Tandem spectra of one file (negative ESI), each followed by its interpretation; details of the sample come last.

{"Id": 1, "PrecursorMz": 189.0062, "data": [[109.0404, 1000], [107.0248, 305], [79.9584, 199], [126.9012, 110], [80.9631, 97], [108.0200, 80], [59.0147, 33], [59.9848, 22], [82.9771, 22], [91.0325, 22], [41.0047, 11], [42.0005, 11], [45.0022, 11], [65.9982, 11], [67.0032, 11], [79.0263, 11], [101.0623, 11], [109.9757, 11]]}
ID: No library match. Formula candidates: C6H6ClN2O3- 0.12. Precursor loses HPO3 to 109.0404.

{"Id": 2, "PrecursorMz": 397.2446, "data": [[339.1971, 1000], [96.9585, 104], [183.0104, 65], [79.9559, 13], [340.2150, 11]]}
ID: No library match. Formula candidates: C19H33N4O5- 0.11.

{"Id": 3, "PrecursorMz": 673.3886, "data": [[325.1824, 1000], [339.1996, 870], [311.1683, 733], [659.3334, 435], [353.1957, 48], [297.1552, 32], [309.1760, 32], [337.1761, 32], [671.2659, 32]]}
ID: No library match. Formula candidates: C38H57O10- 0.08.

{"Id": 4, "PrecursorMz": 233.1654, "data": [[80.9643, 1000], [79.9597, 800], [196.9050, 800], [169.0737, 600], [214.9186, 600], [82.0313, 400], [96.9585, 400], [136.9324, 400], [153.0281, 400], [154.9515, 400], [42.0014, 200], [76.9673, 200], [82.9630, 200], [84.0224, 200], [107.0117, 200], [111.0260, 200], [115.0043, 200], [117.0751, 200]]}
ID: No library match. No formula scored well.

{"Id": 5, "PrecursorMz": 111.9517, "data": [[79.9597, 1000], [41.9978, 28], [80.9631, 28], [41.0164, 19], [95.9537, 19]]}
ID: Reads as inorganic or metal-containing ion.

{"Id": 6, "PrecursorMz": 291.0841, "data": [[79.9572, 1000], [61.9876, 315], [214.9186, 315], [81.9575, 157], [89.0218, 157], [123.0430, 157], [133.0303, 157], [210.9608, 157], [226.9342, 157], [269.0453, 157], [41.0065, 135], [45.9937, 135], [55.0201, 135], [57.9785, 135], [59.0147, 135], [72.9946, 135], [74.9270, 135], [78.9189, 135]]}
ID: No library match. No formula scored well.

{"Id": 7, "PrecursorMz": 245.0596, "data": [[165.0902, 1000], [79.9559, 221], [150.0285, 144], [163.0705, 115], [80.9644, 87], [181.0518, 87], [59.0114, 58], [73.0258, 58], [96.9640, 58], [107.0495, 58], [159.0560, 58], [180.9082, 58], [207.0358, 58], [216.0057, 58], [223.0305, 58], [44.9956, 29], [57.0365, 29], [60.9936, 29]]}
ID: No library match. Formula candidates: C9H13N2O4S- 0.26.

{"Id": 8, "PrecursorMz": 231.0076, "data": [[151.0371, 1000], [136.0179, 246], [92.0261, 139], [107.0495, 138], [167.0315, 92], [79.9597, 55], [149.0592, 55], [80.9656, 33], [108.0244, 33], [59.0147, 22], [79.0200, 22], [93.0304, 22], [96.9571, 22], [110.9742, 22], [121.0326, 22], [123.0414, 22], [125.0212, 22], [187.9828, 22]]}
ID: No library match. Formula candidates: C7H7N2O5S- 0.86. If right, neutral C7H8N2O5S, [M-H]-.

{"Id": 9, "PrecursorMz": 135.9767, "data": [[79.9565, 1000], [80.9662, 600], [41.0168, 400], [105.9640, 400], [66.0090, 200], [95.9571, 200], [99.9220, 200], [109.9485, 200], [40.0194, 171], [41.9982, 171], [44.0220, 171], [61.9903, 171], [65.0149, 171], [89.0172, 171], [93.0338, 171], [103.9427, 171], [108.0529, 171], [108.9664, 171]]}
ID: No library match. No formula scored well. Precursor loses HCN to 108.9664.

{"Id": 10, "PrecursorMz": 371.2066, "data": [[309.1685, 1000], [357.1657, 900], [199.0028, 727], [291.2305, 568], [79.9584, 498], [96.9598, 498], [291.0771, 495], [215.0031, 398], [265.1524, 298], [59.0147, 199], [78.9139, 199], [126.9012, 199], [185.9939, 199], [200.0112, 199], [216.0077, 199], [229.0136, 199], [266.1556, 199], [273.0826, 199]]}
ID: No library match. No formula scored well.

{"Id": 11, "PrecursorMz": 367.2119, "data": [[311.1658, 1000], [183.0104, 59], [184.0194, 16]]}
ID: Best ion formula, uncertain: C20H31O6-.

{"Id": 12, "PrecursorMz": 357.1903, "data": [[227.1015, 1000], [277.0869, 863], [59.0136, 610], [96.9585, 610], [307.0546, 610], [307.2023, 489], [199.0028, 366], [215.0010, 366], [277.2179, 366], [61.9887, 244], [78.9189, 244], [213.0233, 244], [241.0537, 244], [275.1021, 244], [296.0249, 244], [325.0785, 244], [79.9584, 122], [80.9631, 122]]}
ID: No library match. No formula scored well.

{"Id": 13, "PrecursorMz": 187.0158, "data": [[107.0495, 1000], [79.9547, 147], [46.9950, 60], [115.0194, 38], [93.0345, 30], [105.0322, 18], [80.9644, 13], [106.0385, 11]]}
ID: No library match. Formula candidates: C7H8O4P- 0.62; C8H8ClO3- 0.32. If right, neutral C7H9O4P, [M-H]-.

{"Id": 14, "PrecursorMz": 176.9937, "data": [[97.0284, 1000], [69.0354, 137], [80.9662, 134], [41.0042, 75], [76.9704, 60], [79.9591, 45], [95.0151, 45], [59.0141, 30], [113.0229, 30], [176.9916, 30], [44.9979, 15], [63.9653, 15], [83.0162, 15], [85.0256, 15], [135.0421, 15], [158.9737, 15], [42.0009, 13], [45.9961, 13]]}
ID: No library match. No formula scored well. Precursor loses HPO3 to 97.0284.

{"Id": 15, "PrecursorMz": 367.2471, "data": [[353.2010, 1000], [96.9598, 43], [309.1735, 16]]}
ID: Best ion formula, uncertain: C21H35O5-. Some main peaks are unassigned, so the spectrum may be mixed.

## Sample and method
Source: Haliotis discus hannai
Acquired on: ABI Sciex 5600 TripleTOF
Run details: treatment: 31 °C acute heat for 3 hours; material: hepatopancreas; method: negative ion mode, HILIC; acclimation: 30 °C for 62 days; chromatography: HILIC; Acquity UPLC BEH Amide (100 x 2.1mm, 1.7µm); heat exposure: group H exposure to 31°C for 3hours
Dataset: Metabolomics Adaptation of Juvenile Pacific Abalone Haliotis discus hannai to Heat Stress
